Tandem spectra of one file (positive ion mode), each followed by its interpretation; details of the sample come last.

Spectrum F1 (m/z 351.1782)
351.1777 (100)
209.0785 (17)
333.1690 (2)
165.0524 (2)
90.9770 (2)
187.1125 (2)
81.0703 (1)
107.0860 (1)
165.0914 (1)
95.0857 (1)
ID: Precursor loses H2O to 333.1690. By mass alone: 107.0860 C8H11+, 95.0857 C7H11+, 81.0703 C6H9+. RT 5.6 min.

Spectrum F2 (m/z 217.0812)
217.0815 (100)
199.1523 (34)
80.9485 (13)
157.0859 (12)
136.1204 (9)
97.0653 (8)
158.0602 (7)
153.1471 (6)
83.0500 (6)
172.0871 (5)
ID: Not annotated. RT 5.7 min.

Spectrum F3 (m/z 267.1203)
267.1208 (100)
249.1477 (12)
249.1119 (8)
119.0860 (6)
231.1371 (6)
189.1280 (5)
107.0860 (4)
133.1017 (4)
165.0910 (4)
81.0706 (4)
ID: Ion formula probably C12H20NaO5+. The call may need more than this one scan. Confidence 0.51. RT 5.7 min.
Fragment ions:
  81.0706 C6H9+ (loss of C6H11NaO5)
  107.0860 C8H11+ (loss of C4H9NaO5)
  119.0860 C9H11+ (loss of C3H9NaO5)
  133.1017 C10H13+ (loss of C2H7NaO5)
  165.0910 C10H13O2+ (loss of C2H7NaO3)
  267.1208 C12H20NaO5+ (precursor)

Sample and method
Source given for the study: environmental samples
Instrument: Q Exactive
Preparation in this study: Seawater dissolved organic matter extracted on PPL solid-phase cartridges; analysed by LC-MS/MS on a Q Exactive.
Setting: coastal survey (MBHUI)
Extract: PPL solid phase extraction
Material: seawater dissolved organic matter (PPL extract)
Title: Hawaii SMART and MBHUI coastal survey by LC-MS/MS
Tags: DOM, Hawaii, Non-targeted LC-MS/MS
